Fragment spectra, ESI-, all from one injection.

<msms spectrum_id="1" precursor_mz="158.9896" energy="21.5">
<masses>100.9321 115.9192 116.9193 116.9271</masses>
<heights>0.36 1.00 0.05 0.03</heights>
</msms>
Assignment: Likely inorganic or metal-containing ion. The spectrum may be mixed. Elutes at 24.3 min.

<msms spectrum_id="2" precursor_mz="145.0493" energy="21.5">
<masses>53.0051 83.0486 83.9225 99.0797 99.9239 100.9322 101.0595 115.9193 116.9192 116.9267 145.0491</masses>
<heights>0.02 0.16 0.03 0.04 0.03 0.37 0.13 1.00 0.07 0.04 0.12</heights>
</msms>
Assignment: Likely inorganic or metal-containing ion. The spectrum may be mixed. Elutes at 24.3 min.

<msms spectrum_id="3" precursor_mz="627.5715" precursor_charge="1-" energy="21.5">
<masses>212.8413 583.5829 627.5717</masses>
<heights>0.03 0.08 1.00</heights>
<assignment>"" "C41H75O- (loss of CO2)" "C42H75O3- precursor"</assignment>
</msms>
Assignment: Best ion formula, uncertain: C42H75O3-. A better scan would help confirm this. Elutes at 24.4 min.

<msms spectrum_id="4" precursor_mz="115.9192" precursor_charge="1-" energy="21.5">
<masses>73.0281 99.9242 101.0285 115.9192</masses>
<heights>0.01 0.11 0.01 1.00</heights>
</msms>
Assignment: Likely inorganic or metal-containing ion. A better scan would help confirm this. Elutes at 24.4 min.

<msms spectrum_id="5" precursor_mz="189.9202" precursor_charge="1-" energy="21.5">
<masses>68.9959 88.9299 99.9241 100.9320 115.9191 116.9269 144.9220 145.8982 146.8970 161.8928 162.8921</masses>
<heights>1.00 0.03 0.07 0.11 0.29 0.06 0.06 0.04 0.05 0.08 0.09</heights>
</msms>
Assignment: Likely inorganic or metal-containing ion. Elutes at 24.4 min.

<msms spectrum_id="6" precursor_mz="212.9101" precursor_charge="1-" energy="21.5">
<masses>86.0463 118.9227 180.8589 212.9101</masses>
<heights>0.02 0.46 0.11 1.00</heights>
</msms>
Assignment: Likely inorganic or metal-containing ion. A better scan would help confirm this. Elutes at 24.4 min.

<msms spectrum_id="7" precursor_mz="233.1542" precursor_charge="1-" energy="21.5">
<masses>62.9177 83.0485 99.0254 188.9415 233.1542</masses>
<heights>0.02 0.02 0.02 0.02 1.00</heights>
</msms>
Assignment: Likely inorganic or metal-containing ion. A better scan would help confirm this. Elutes at 24.3 min.

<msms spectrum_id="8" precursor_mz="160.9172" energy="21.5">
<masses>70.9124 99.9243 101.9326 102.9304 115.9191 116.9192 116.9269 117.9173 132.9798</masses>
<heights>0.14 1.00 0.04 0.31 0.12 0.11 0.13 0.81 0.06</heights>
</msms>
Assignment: Likely inorganic or metal-containing ion. The spectrum may be mixed. Elutes at 24.4 min.

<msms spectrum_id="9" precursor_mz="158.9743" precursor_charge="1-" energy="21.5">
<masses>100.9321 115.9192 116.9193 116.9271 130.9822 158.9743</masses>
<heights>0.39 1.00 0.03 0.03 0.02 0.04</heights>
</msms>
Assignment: Likely inorganic or metal-containing ion. Elutes at 24.4 min.

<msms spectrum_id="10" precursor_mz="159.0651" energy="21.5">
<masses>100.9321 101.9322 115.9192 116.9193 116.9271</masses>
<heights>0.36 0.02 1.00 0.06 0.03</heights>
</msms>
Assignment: Likely inorganic or metal-containing ion. The spectrum may be mixed. Elutes at 24.4 min.

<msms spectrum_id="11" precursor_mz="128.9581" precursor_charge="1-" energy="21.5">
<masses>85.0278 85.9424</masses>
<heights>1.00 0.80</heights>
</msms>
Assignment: Likely inorganic or metal-containing ion. A better scan would help confirm this. The spectrum may be mixed. Elutes at 24.4 min.

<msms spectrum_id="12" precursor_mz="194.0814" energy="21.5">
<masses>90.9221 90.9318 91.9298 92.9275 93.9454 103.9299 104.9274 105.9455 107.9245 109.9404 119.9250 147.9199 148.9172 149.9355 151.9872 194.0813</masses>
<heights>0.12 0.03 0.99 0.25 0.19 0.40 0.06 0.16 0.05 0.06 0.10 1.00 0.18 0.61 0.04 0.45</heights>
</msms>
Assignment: Likely inorganic or metal-containing ion. The spectrum may be mixed. Elutes at 24.4 min.

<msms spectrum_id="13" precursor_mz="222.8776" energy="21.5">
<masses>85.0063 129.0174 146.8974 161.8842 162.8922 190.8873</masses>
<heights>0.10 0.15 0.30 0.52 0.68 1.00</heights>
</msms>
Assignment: Likely inorganic or metal-containing ion. Elutes at 24.4 min.

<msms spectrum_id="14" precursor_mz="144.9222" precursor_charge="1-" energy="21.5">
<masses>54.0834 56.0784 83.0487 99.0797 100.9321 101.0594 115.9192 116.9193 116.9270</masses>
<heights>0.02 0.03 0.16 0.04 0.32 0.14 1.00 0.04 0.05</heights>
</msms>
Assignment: Likely inorganic or metal-containing ion. Elutes at 24.4 min.

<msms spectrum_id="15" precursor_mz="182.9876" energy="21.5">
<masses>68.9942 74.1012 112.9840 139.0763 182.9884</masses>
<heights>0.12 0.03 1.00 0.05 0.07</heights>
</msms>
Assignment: Likely inorganic or metal-containing ion. A better scan would help confirm this. Elutes at 24.4 min.

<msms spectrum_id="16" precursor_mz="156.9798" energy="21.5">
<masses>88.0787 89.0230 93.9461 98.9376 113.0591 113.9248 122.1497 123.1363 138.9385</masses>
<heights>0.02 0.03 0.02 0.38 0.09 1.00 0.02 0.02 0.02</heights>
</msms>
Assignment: Likely inorganic or metal-containing ion. Elutes at 24.4 min.

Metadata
Organism or sample type: Solanum lycopersicum
Acquired on: Thermo Q Exactive Plus Orbitrap
Material: roots
Method: C30 reversed phase, negative mode
Strain: Moneymaker
Treatment: control (no waterlogging)
Extract: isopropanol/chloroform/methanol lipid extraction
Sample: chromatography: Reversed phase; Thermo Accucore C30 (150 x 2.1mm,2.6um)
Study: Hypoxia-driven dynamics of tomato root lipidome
